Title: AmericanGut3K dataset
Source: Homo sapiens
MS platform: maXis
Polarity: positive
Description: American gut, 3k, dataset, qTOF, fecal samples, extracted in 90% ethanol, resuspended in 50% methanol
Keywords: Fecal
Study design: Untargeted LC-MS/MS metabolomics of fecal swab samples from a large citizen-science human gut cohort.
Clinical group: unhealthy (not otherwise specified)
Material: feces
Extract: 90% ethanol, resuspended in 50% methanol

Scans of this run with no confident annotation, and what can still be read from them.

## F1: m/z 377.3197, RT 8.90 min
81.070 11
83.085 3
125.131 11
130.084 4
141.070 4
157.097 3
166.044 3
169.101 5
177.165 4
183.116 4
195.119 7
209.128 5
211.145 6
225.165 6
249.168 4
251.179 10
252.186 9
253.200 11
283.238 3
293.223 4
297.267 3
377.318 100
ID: Fragment formulas: 251.179 C19H23+, 169.101 C13H13+, 125.131 C9H17+, 81.070 C6H9+. Tentative composition C28H41+.

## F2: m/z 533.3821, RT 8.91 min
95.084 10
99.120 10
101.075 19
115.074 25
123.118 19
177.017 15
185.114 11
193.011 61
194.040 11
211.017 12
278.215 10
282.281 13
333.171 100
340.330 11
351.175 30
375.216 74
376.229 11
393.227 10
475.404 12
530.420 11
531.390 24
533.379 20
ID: Tentative composition C32H53O6+.
Chance of each structure for C32H52O6 [M+H]+: CC(C)CCCCCCCCCCOC(=O)c1ccc(C(=O)OCCCCCCCC(C)C)c(C(=O)O)c1: 34%; 2-(2-methyldocosan-10-yloxycarbonyl)terephthalic acid, CCCCCCCCCCCCC(CCCCCCCC(C)C)OC(=O)c1cc(C(=O)O)ccc1C(=O)O: 6%; CCCCCCCC(CCCCCCC)(CCCCCC(C)C)OC(=O)c1cccc(C(=O)O)c1C(=O)O: 5%; CC(C)CCCCCCCCCC(CCCCCCCC(C)C)OC(=O)c1ccc(C(=O)O)cc1C(=O)O: 4%; something else: 51%

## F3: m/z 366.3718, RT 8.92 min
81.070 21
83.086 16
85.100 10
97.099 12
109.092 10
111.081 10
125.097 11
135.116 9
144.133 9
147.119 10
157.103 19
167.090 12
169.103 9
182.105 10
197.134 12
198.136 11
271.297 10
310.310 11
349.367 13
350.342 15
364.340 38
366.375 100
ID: Precursor loses C4H8 to 310.310. Small ions: 125.097 C8H13O+, 111.081 C7H11O+, 97.099 C7H13+, 83.086 C6H11+, 81.070 C6H9+. Formula: undetermined. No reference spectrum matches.

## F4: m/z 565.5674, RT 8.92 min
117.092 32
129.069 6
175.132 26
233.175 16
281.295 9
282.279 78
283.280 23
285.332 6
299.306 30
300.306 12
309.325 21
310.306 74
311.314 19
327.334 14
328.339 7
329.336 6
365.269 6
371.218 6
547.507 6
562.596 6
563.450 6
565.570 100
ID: Small ions: 129.069 C10H9+, 117.092 C6H13O2+. Tentative formulas, best first: C36H73N2O2+ (59% of fragment height). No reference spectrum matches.

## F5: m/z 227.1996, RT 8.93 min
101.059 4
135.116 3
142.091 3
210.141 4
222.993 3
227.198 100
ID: Tentative composition C14H27O2+.

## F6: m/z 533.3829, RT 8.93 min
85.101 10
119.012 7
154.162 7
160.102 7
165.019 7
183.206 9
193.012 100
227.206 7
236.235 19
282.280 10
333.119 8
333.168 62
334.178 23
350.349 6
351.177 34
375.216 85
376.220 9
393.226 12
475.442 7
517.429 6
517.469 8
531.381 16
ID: Tentative composition C32H53O6+.
Chance of each structure for C32H52O6 [M+H]+: CC(C)CCCCCCCCCCOC(=O)c1ccc(C(=O)OCCCCCCCC(C)C)c(C(=O)O)c1: 20%; 2-(2-methyldocosan-10-yloxycarbonyl)terephthalic acid, CCCCCCCCCCCCC(CCCCCCCC(C)C)OC(=O)c1cc(C(=O)O)ccc1C(=O)O: 4%; CC(C)CCCCCCCCCC(CCCCCCCC(C)C)OC(=O)c1ccc(C(=O)O)cc1C(=O)O: 3%; something else: 73%

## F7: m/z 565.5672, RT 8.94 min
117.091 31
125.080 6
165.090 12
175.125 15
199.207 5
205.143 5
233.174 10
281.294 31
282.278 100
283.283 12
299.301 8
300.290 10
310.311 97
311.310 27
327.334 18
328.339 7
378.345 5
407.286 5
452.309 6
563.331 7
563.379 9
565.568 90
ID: Likely formula C36H72N2O2 ([M+H]+, ion C36H73N2O2+). This scan alone may not settle the call.
Chance of each structure for C36H72N2O2 [M+H]+: N-[2-(hexadecanoylamino)ethyl]octadecanamide, CCCCCCCCCCCCCCCCCC(=O)NCCNC(=O)CCCCCCCCCCCCCCC: 22%; N-[4-(hexadecanoylamino)butyl]hexadecanamide, CCCCCCCCCCCCCCCC(=O)NCCCCNC(=O)CCCCCCCCCCCCCCC: 9%; something else: 69%

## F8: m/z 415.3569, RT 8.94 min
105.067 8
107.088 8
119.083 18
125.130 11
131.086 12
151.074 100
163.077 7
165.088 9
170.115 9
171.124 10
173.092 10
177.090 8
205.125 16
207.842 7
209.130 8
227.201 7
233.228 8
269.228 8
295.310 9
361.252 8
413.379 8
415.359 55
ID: Small ions: 125.130 C9H17+. Tentative formulas, best first: C28H47O2+ (37% of fragment height). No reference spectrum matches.

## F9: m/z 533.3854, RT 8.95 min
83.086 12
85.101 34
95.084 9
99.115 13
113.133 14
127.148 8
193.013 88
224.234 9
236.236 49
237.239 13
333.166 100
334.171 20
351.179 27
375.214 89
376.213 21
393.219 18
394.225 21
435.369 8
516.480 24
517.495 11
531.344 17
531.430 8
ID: Tentative composition C32H53O6+. This scan alone may not settle the call.
Chance of each structure for C32H52O6 [M+H]+: CC(C)CCCCCCCCCCOC(=O)c1ccc(C(=O)OCCCCCCCC(C)C)c(C(=O)O)c1: 14%; something else: 86%

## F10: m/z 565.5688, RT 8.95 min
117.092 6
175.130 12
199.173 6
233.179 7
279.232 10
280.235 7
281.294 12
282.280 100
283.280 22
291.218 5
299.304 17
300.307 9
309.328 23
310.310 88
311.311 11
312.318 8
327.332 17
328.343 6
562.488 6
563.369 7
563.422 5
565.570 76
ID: Small ions: 117.092 C6H13O2+. Tentative formulas, best first: C36H73N2O2+ (54% of fragment height). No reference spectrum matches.

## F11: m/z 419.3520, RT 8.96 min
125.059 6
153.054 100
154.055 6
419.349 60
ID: Likely formula C27H46O3 ([M+H]+, ion C27H47O3+). This scan alone may not settle the call.

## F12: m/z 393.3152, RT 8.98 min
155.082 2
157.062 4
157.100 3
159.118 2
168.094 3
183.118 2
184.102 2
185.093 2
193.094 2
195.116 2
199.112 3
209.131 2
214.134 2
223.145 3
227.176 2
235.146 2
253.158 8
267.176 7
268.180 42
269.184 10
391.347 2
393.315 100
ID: Tentative composition C28H41O+. This scan alone may not settle the call.
Chance of each structure: Ergosterol peroxide, CC(C)C(C)C=CC(C)C1CCC2C1(C)CCC1C23C=CC2(CC(O)CCC12C)OO3 as [M+H-2H2O]+: 19%; CC(C)C(C)C=CC(C)C1CCC2C3C=CC4=CC(=O)CCC4(C)C3=CCC12C as [M+H]+: 4%; something else: 77%

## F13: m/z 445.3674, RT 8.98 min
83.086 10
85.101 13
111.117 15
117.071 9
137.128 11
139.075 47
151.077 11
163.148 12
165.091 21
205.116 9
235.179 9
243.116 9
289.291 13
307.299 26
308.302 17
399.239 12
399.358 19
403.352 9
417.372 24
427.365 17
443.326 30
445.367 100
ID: Precursor loses CO to 417.372. The ion is C29H49O3+. This scan alone may not settle the call.

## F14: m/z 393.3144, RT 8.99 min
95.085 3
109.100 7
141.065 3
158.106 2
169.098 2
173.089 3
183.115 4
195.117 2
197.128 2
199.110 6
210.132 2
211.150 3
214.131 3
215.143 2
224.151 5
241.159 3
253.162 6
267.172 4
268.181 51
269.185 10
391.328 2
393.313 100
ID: Tentative composition C28H41O+. This scan alone may not settle the call.

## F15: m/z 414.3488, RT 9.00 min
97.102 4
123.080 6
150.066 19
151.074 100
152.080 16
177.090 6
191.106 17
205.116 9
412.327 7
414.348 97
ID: Tentative formulas, best first: C24H49NO2P+ (53% of fragment height). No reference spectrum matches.

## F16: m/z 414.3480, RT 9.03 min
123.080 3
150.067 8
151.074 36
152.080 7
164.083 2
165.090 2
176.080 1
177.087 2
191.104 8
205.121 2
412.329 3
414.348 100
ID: Tentative formulas, best first: C26H44N3O+ (76% of fragment height). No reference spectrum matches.

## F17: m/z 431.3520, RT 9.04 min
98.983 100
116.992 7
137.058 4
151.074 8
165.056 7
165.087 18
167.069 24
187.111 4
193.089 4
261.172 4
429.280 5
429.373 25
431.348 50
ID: Tentative composition C28H47O3+. This scan alone may not settle the call. Some main peaks are unassigned, so the spectrum may be mixed.

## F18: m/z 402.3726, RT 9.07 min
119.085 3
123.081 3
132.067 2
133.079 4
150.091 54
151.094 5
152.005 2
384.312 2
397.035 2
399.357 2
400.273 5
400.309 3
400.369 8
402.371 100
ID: Tentative composition C27H48NO+. This scan alone may not settle the call.

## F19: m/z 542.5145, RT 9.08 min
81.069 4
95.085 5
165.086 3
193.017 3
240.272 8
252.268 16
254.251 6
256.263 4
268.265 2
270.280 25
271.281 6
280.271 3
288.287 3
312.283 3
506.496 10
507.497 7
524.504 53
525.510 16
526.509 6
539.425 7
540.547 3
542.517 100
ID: Precursor loses H2O to 524.504. Tentative formulas, best first: C33H68NO4+ (56% of fragment height). If right, neutral C33H67NO4, [M+H]+. Under C33H68NO4+: peaks explained: 524.504 C33H66NO3+, 270.280 C17H36NO+, 256.263 C16H34NO+, 252.268 C17H34N+, 95.085 C7H11+, 81.069 C6H9+. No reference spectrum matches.

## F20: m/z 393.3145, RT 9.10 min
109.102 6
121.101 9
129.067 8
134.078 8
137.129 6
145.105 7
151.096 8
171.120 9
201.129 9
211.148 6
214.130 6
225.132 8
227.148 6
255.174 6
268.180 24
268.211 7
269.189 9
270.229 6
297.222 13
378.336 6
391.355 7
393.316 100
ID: Tentative composition C28H41O+. This scan alone may not settle the call.

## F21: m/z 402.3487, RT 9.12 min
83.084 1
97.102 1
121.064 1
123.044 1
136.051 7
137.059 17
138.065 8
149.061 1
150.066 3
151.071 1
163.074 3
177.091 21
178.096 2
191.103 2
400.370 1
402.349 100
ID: Small ions: 97.102 C7H13+, 83.084 C6H11+. Formula: undetermined. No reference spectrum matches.

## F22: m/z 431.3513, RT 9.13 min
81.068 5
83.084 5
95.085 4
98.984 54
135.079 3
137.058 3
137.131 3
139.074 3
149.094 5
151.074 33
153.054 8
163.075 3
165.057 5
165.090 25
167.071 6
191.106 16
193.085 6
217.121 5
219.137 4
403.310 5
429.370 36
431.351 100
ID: Tentative composition C28H47O3+. This scan alone may not settle the call.
